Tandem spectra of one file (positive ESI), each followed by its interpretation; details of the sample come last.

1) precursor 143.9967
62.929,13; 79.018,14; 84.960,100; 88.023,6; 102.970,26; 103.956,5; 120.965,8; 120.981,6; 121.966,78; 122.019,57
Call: Reads as inorganic or metal-containing ion. Estimated probability 0.80. Elutes at 5.7 min.

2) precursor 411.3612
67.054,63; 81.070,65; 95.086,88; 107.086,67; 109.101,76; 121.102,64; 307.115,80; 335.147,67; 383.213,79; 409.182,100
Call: Ion formula probably C29H47O+. The call may need more than this one scan. Elutes at 5.7 min.

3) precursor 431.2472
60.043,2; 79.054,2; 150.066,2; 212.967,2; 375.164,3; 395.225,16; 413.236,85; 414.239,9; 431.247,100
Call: Neutral losses: H2O to 413.236. Ranked ion formulas (unconfirmed): C23H35N4O2S+ (score 0.10, explains 62%). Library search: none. Elutes at 5.7 min.

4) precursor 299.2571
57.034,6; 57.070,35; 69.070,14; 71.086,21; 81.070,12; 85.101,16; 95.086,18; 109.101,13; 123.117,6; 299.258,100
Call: Tentatively the lipid MG 15:0 (C18H36O4, [M+H-H2O]+). Estimated probability 0.51. Elutes at 5.8 min.
Peaks: m/z 57.034 C3H5O+; m/z 57.070 C4H9+; m/z 69.070 C5H9+; m/z 71.086 C5H11+; m/z 81.070 C6H9+; m/z 85.101 C6H13+; m/z 95.086 C7H11+; m/z 109.101 C8H13+ (C10H22O3 lost); m/z 123.117 C9H15+ (C9H20O3 lost); m/z 299.258 precursor

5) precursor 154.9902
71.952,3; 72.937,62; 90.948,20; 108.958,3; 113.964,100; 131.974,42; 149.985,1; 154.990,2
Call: Reads as inorganic or metal-containing ion. Estimated probability 0.80. Elutes at 5.8 min.

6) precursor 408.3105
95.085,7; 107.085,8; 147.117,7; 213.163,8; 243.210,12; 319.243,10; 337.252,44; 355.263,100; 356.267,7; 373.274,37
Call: Tentatively 7alpha-hydroxy-3-oxo-5beta-cholan-24-oate, CC(CCC(=O)O)C1CCC2C3C(O)CC4CC(=O)CCC4(C)C3CCC12C or a related isomer (C24H38O4, [M+NH4]+). Estimated probability 0.67. Elutes at 5.8 min.
Peaks: m/z 95.085 C7H11+; m/z 107.085 C8H11+; m/z 147.117 C11H15+; m/z 213.163 C16H21+ (C8H21NO4 lost); m/z 243.210 C18H27+ (C6H15NO4 lost); m/z 319.243 C24H31+ (H11NO4 lost); m/z 337.252 C24H33O+ (H9NO3 lost); m/z 355.263 C24H35O2+ (2 H2O + NH3 lost); m/z 373.274 C24H37O3+ (H2O + NH3 lost)
Candidates for C24H38O4 [M+NH4]+, with the chance of each: Apocholic acid, CC(CCC(=O)O)C1CCC2=C3CCC4CC(O)CCC4(C)C3CC(O)C21C 0.30; 7alpha-hydroxy-3-oxo-5beta-cholan-24-oate, CC(CCC(=O)O)C1CCC2C3C(O)CC4CC(=O)CCC4(C)C3CCC12C 0.12; none of these 0.58

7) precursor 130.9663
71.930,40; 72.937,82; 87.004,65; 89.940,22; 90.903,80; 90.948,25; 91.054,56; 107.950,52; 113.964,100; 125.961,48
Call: Reads as inorganic or metal-containing ion. Estimated probability 0.80. Elutes at 5.8 min.

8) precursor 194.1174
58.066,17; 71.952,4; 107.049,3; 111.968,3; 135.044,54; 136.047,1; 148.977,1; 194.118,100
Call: Tentatively (4-carboxyphenyl)methyl-trimethylazanium, C[N+](C)(C)Cc1ccc(C(=O)O)cc1 (C11H16NO2, [M]+). Estimated probability 0.58. Elutes at 5.9 min.
Peaks: m/z 58.066 C3H8N+ (C8H8O2 lost); m/z 107.049 C7H7O+ (C4H9NO lost); m/z 135.044 C8H7O2+ (C3H9N lost); m/z 194.118 precursor
Candidates for C11H16NO2 [M]+, with the chance of each: (4-carboxyphenyl)methyl-trimethylazanium, C[N+](C)(C)Cc1ccc(C(=O)O)cc1 0.58; (3-carboxyphenyl)methyl-trimethylazanium, C[N+](C)(C)Cc1cccc(C(=O)O)c1 0.06; none of these 0.36

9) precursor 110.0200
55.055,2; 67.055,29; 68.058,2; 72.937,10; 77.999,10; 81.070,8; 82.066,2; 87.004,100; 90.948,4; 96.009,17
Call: Formula: undetermined. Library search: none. Elutes at 6.0 min.

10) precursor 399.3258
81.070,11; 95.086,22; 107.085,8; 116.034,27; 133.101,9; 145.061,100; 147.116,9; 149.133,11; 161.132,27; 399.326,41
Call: Ion formula probably C27H43O2+. A better scan would help confirm this. Some main peaks are unassigned, so the spectrum may be mixed. Elutes at 6.0 min.

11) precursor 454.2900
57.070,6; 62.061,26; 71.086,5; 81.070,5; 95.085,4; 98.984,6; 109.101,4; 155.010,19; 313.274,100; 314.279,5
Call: Tentatively the lipid LPE 16:0 (C21H44NO7P, [M+H]+). Estimated probability 0.62. Elutes at 6.2 min.
Peaks: m/z 57.070 C4H9+; m/z 62.061 C2H8NO+; m/z 71.086 C5H11+; m/z 81.070 C6H9+; m/z 95.085 C7H11+; m/z 98.984 H4O4P+; m/z 109.101 C8H13+; m/z 155.010 C3H8O5P+; m/z 313.274 C19H37O3+ (C2H8NO4P lost)

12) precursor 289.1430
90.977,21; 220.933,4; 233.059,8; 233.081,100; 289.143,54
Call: Ion formula C17H21O4+; adduct and structure open. A better scan would help confirm this. Estimated probability 0.94. Elutes at 6.2 min.
Peaks: m/z 233.081 C13H13O4+ (C4H8 lost); m/z 289.143 precursor
Candidates for C17H20O4 [M+H]+, with the chance of each: 2,6-dimethoxy-5-methyl-3-(3-methylbut-2-enyl)chromen-4-one, COc1ccc2oc(OC)c(CC=C(C)C)c(=O)c2c1C 0.08; CCCc1cc(=O)oc2cc(O)c3c(c12)OC(C)(C)CC3 0.05; CCc1cc(=O)oc2c3c(cc(OC)c12)OC(C)(C)CC3 0.05; none of these 0.82

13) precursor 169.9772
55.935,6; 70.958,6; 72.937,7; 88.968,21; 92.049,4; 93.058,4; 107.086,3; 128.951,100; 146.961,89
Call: Reads as inorganic or metal-containing ion. Estimated probability 0.80. Elutes at 6.2 min.

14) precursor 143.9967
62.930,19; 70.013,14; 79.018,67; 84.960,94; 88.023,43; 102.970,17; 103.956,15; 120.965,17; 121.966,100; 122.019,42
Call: Reads as inorganic or metal-containing ion. A better scan would help confirm this. Estimated probability 0.78. Elutes at 6.2 min.

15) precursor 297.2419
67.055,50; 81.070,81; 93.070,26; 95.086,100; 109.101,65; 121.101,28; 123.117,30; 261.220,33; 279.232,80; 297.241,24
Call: Tentatively the lipid FA 18:1;O2 (C18H34O4, [M+H-H2O]+). Estimated probability 0.54. Elutes at 6.2 min.
Peaks: m/z 67.055 C5H7+; m/z 81.070 C6H9+; m/z 93.070 C7H9+; m/z 95.086 C7H11+; m/z 109.101 C8H13+ (C10H20O3 lost); m/z 121.101 C9H13+ (C9H20O3 lost); m/z 123.117 C9H15+ (C9H18O3 lost); m/z 261.220 C18H29O+ (2 H2O lost); m/z 279.232 C18H31O2+ (H2O lost); m/z 297.241 precursor

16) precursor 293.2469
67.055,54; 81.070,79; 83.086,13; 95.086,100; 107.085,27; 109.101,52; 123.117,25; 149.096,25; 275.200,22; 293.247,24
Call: Tentatively the lipid FA 18:3 methyl ester (C19H32O2, [M+H]+). Estimated probability 0.82. Elutes at 6.2 min.
Peaks: m/z 67.055 C5H7+; m/z 81.070 C6H9+; m/z 83.086 C6H11+; m/z 95.086 C7H11+ (C12H22O2 lost); m/z 107.085 C8H11+ (C11H22O2 lost); m/z 109.101 C8H13+ (C11H20O2 lost); m/z 123.117 C9H15+ (C10H18O2 lost); m/z 149.096 C10H13O+ (C9H20O lost); m/z 293.247 precursor

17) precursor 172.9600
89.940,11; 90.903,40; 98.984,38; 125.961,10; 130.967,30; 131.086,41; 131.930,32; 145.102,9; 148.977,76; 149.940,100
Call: Reads as inorganic or metal-containing ion. Estimated probability 0.80. Elutes at 6.3 min.

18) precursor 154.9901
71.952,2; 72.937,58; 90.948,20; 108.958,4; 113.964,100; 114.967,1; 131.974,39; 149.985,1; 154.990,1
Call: Reads as inorganic or metal-containing ion. Estimated probability 0.80. Elutes at 6.3 min.

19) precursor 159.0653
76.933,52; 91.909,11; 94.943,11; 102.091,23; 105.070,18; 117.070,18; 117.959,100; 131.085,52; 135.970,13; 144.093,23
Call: Fragments with one fitting formula: 105.070 C8H9+. Formula: undetermined. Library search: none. Elutes at 6.3 min.

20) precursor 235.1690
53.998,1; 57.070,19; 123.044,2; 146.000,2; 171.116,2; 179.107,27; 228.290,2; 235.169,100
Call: Likely 3,5-Ditert-butyl-4-hydroxybenzaldehyde, CC(C)(C)c1cc(C=O)cc(C(C)(C)C)c1O (C15H22O2, [M+H]+). Estimated probability 0.88. Elutes at 6.3 min.
Peaks: m/z 57.070 C4H9+ (piece *C(C)(C)C); m/z 123.044 C7H7O2+ (C8H16 lost); m/z 171.116 C13H15+ (C2H8O2 lost); m/z 179.107 C11H15O2+ (piece *c1cc(C=O)cc(C(C)(C)C)c1O); m/z 235.169 precursor
Candidates for C15H22O2 [M+H]+, with the chance of each: 3,5-Ditert-butyl-4-hydroxybenzaldehyde, CC(C)(C)c1cc(C=O)cc(C(C)(C)C)c1O 0.88; 3,5-Di-tert-butylsalicylaldehyde, CC(C)(C)c1cc(C=O)c(O)c(C(C)(C)C)c1 0.06; none of these 0.06

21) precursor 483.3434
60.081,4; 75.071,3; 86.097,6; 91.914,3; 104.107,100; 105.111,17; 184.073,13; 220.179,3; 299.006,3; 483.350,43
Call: Ion formula probably C26H47N2O6+. A better scan would help confirm this. Estimated probability 0.69. Elutes at 6.3 min.
Peaks: m/z 86.097 C5H12N+; m/z 104.107 C5H14NO+; m/z 184.073 C9H12O4+•
Candidates for C26H46N2O6 [M+H]+, with the chance of each: COCCCOc1cc(COCC(N)C(O)CC(C(=O)NC(CO)C(C)C)C(C)C)ccc1C 0.11; none of these 0.89

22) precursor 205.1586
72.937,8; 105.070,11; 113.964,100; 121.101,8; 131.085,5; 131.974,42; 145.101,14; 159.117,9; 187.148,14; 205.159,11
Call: Ion formula C14H21O+; adduct and structure open. Some main peaks are unassigned, so the spectrum may be mixed. Elutes at 6.4 min.

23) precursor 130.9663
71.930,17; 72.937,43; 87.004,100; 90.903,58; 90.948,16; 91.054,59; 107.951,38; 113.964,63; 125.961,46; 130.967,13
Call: Reads as inorganic or metal-containing ion. Estimated probability 0.80. Elutes at 6.4 min.

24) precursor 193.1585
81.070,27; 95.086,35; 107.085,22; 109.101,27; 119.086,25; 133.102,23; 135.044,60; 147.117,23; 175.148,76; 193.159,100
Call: Ion C13H21O+, likely [M+H]+ of C13H20O; structure open. Estimated probability 0.81. Elutes at 6.5 min.
Peaks: m/z 81.070 C6H9+ (C7H12O lost); m/z 95.086 C7H11+ (C6H10O lost); m/z 107.085 C8H11+ (C5H10O lost); m/z 109.101 C8H13+ (C5H8O lost); m/z 119.086 C9H11+ (C4H10O lost); m/z 133.102 C10H13+ (C3H8O lost); m/z 147.117 C11H15+ (C2H6O lost); m/z 175.148 C13H19+ (H2O lost); m/z 193.159 precursor

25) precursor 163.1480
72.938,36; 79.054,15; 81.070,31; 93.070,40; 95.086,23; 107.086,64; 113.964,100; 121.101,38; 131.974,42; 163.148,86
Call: Ion formula C12H19+; adduct and structure open. Estimated probability 0.99. Elutes at 6.5 min.
Peaks: m/z 79.054 C6H7+ (C6H12 lost); m/z 81.070 C6H9+ (C6H10 lost); m/z 93.070 C7H9+ (C5H10 lost); m/z 95.086 C7H11+ (C5H8 lost); m/z 107.086 C8H11+ (C4H8 lost); m/z 121.101 C9H13+ (C3H6 lost); m/z 163.148 precursor

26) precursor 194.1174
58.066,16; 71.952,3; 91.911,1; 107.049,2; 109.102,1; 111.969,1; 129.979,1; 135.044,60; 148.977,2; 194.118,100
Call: Tentatively (4-carboxyphenyl)methyl-trimethylazanium, C[N+](C)(C)Cc1ccc(C(=O)O)cc1 (C11H16NO2, [M]+). Estimated probability 0.58. Elutes at 6.5 min.
Peaks: m/z 58.066 C3H8N+ (C8H8O2 lost); m/z 135.044 C8H7O2+ (C3H9N lost); m/z 194.118 precursor
Candidates for C11H16NO2 [M]+, with the chance of each: (4-carboxyphenyl)methyl-trimethylazanium, C[N+](C)(C)Cc1ccc(C(=O)O)cc1 0.58; (3-carboxyphenyl)methyl-trimethylazanium, C[N+](C)(C)Cc1cccc(C(=O)O)c1 0.06; none of these 0.36

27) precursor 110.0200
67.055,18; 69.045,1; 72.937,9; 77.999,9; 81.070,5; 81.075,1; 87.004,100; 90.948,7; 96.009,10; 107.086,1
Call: Formula: undetermined. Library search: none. Elutes at 6.5 min.

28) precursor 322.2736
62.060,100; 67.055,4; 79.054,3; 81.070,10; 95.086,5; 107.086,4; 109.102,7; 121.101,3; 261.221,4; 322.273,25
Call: Tentatively the lipid NAE 18:3 (C20H35NO2, [M+H]+). Estimated probability 0.95. Elutes at 6.5 min.
Peaks: m/z 62.060 C2H8NO+; m/z 81.070 C6H9+; m/z 95.086 C7H11+; m/z 107.086 C8H11+; m/z 109.102 C8H13+; m/z 322.273 precursor

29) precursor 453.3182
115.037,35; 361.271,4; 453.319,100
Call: Ion C24H46NaO6+, likely [M+Na]+ of C24H46O6; structure open. Estimated probability 0.99. Elutes at 6.6 min.
Peaks: m/z 115.037 C3H8NaO3+; m/z 361.271 C21H38NaO3+ (C3H8O3 lost); m/z 453.319 precursor

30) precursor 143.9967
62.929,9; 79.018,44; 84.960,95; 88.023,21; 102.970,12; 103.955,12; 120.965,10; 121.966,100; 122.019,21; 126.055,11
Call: Reads as inorganic or metal-containing ion. A better scan would help confirm this. Estimated probability 0.78. Elutes at 6.7 min.

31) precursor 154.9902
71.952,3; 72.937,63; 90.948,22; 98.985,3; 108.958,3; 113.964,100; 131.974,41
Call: Reads as inorganic or metal-containing ion. Estimated probability 0.80. Elutes at 6.8 min.

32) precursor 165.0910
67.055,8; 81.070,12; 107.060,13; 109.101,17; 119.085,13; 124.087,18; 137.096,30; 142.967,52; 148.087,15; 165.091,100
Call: Ion formula C10H13O2+; adduct and structure open. Elutes at 6.8 min.

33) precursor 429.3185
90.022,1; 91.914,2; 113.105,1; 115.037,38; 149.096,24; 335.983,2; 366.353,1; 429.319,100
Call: Ion formula C22H46NaO6+; adduct and structure open. A better scan would help confirm this. Estimated probability 0.95. Elutes at 6.8 min.
Peaks: m/z 115.037 C3H8NaO3+; m/z 149.096 C10H13O+; m/z 429.319 precursor

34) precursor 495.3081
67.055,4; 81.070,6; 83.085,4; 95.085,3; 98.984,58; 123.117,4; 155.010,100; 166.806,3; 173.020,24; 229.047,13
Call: Ion C24H48O8P+, likely [M+H]+ of C24H47O8P; structure open. Likely class: Glycerophospholipids. Estimated probability 0.99. Elutes at 6.8 min.
Peaks: m/z 81.070 C6H9+; m/z 83.085 C6H11+; m/z 98.984 H4O4P+; m/z 155.010 C3H8O5P+; m/z 173.020 C3H10O6P+; m/z 229.047 C6H14O7P+

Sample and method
Sample origin: Mus musculus
Acquired on: Q Exactive
Study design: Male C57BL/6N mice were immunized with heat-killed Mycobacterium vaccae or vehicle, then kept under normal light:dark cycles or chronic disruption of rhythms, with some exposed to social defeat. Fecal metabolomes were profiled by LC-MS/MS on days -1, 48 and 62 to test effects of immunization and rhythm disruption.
Time: day -1
Treatment: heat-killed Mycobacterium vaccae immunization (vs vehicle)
Social defeat: SD
Strain: C57BL/6N
Method: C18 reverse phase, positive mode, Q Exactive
Material: feces
Latitude and longitude as deposited: 40.10 N, 107.25 W
Setting: normal light:dark cycle
Project: ONR Primary - Stool
